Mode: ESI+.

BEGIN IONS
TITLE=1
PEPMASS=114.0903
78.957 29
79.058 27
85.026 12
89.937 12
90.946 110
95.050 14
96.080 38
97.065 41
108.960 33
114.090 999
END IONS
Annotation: The ion is C6H12NO+. Observed at 0.9 min.

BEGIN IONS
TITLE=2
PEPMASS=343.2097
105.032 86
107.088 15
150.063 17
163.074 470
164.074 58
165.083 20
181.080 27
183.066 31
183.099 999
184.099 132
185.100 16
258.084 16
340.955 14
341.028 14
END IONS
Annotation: The ion is C16H32NaO6+. This scan alone may not settle the call. Observed at 1.0 min.
Assigned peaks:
  m/z 183.099 C8H16NaO3+
  m/z 163.074 C10H11O2+

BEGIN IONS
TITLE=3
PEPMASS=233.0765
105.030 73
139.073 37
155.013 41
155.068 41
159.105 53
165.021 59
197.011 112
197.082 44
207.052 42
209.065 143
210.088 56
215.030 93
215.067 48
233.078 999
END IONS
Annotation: Ion formula probably C11H14NaO4+. This scan alone may not settle the call. Observed at 1.2 min.

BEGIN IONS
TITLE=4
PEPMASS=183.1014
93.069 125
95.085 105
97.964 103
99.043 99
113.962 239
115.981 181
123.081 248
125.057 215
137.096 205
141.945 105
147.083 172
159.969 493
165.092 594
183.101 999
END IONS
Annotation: C10H15O3+; most likely C10H14O3 as [M+H]+. No structure assigned. Observed at 1.6 min.

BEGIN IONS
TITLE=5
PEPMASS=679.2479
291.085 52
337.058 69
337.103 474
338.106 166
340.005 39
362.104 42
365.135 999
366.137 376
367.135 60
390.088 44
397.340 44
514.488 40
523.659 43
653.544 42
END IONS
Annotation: Ion formula probably C35H35N8O5S+. This scan alone may not settle the call. Observed at 1.2 min.
Chance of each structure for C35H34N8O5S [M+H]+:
  0.09 [C-]#[N+]C(=Cc1cc2c(s1)-c1ccc(N(C)CCOC(=O)NCc3ccc(COc4nc(N)nc5nc[nH]c45)cc3)cc1C2(C)C)C(=O)OC
  0.04 COC(=O)C(C#N)=Cc1cc2c(s1)-c1ccc(N(C)CCOC(=O)NCc3ccc(COc4nc(N)nc5nc[nH]c45)cc3)cc1C2(C)C
  0.87 none of these
Assigned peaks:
  m/z 367.135 C22H23O3S+
  m/z 291.085 C8H15N6O4S+

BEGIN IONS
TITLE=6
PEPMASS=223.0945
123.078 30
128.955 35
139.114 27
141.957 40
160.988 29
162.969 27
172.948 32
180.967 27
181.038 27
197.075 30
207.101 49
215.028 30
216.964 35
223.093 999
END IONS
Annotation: Ion formula probably C10H16NaO4+. This scan alone may not settle the call. Observed at 1.5 min.

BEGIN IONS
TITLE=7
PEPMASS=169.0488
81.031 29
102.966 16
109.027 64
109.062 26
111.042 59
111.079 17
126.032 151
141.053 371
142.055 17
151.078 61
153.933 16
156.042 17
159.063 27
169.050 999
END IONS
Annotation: C8H9O4+; most likely C8H8O4 as [M+H]+. No structure assigned. Observed at 1.7 min.

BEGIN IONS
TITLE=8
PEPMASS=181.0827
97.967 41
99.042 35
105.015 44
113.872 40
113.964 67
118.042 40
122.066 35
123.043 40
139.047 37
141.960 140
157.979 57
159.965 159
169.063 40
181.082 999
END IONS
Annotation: Likely inorganic or metal-containing ion. This scan alone may not settle the call. Observed at 1.1 min.

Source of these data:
Organism or sample type: Homo sapiens
Mass spectrometer: maXis
This injection: material: feces
Project: Danone fermentation study
Tags: fecal, fermentation, fermented foods
MassIVE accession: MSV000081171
